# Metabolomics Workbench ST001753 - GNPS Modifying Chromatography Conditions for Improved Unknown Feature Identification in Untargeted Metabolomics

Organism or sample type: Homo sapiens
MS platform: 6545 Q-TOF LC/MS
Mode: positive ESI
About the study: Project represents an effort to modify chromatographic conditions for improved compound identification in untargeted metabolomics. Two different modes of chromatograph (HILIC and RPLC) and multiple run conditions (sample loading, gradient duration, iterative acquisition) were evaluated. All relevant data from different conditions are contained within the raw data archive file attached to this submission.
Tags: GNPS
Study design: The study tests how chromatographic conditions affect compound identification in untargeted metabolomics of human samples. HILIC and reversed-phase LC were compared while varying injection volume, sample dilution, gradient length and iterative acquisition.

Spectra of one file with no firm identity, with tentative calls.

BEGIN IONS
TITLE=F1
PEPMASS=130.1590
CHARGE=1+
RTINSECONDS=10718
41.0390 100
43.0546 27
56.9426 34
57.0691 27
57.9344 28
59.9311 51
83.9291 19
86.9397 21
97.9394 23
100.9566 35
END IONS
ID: Composition C8H20N+; not identified further. Some main peaks are unassigned, so the spectrum may be mixed.

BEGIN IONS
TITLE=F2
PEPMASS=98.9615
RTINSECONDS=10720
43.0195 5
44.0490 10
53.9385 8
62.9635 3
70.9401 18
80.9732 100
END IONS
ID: Reads as inorganic or metal-containing ion. (p = 0.80)

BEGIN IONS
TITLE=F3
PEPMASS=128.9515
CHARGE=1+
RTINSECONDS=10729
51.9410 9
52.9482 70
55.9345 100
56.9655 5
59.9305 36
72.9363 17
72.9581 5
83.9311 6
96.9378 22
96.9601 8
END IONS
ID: Reads as inorganic or metal-containing ion. (p = 0.80)

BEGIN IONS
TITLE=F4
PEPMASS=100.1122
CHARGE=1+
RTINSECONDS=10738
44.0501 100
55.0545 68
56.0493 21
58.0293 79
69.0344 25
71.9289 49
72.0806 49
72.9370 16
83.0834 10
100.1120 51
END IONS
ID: Tentative composition C6H14N+. This spectrum alone may not be enough to confirm it. (p = 0.84).
Candidates for C6H13N [M+H]+, with the chance of each: 9% CC1CCCCN1 | 5% Cyclohexylamine, NC1CCCCC1 | 86% not listed
Peak assignments: 44.0501: C2H6N+ loss of C4H8 | 55.0545: C4H7+ loss of C2H7N | 56.0493: C3H6N+ loss of C3H8 | 72.0806: C4H10N+ loss of C2H4 | 100.1120: precursor

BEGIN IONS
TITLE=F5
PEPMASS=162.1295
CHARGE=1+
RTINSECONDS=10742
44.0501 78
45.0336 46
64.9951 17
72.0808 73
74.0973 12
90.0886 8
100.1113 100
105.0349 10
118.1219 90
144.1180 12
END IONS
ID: Mass differences fit H2O to 144.1180. Fragments with one fitting formula: 100.1113 C6H14N+, 72.0808 C4H10N+, 44.0501 C2H6N+.

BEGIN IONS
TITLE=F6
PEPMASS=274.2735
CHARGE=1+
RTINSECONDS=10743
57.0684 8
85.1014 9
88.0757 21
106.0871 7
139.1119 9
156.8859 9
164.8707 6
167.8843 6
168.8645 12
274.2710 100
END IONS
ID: Fragments with one fitting formula: 88.0757 C4H10NO+, 85.1014 C6H13+.

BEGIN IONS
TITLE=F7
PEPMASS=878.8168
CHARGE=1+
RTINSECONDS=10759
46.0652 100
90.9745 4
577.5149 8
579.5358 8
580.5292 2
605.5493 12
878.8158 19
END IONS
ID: Tentative composition C55H108NO6+. (p = 0.78).
Peak assignments: 577.5149: C37H69O4+ | 579.5358: C37H71O4+ | 605.5493: C39H73O4+ | 878.8158: precursor

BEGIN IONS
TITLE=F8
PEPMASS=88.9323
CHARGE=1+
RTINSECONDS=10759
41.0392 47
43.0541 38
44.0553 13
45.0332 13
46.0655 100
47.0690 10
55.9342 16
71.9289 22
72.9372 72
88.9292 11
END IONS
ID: Reads as iron adduct ion (FeHO2+). (p = 0.97)

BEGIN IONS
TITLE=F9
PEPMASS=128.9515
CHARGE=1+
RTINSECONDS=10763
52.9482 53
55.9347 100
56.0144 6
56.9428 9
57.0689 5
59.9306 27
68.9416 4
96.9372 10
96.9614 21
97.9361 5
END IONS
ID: Reads as inorganic or metal-containing ion. (p = 0.80)

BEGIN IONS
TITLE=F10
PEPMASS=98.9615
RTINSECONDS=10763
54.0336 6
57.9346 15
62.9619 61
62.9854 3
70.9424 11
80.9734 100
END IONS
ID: Reads as inorganic or metal-containing ion. (p = 0.80)

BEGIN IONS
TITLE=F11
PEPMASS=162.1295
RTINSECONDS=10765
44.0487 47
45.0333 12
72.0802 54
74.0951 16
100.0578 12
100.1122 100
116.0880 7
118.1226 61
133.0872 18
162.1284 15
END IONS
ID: Fragments with one fitting formula: 100.1122 C6H14N+, 72.0802 C4H10N+, 44.0487 C2H6N+.

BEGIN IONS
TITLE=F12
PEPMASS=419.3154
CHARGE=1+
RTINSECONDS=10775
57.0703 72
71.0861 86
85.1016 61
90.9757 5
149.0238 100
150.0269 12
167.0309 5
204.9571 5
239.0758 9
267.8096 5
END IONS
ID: Candidate ion formulas, none certain: C26H43O4+, score 0.89. Top candidate: [M+H]+ of C26H42O4. Under C26H43O4+: assigned ions: 149.0238 C8H5O3+, 85.1016 C6H13+, 71.0861 C5H11+, 57.0703 C4H9+. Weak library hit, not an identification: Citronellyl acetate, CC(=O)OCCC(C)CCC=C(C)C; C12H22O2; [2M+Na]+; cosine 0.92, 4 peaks.

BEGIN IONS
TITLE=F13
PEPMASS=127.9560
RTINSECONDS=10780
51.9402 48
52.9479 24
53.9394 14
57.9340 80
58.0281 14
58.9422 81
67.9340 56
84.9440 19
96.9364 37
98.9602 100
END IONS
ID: Reads as inorganic or metal-containing ion. (p = 0.80)

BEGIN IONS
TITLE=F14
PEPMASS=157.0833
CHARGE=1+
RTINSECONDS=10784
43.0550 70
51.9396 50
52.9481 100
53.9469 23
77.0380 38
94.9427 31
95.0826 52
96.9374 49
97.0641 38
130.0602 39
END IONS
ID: Reads as inorganic or metal-containing ion. This scan alone may not settle the call. (p = 0.78)

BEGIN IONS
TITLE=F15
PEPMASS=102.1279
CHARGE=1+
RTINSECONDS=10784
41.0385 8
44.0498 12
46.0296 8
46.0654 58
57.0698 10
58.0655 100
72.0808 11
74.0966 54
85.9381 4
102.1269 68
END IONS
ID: Likely Triethylamine, CCN(CC)CC (C6H15N, [M+H]+). Class: Organonitrogen compounds. (p = 0.80).
Candidates for C6H15N [M+H]+, with the chance of each: 80% Triethylamine, CCN(CC)CC | 20% not listed
Peak assignments: 41.0385: C3H5+ loss of C3H11N | 44.0498: C2H6N+ loss of C4H10 | 46.0654: C2H8N+ loss of C4H8 | 57.0698: C4H9+ loss of C2H7N | 58.0655: C3H8N+ loss of C3H8 | 72.0808: C4H10N+ loss of C2H6 | 74.0966: C4H12N+ loss of C2H4 | 102.1269: precursor
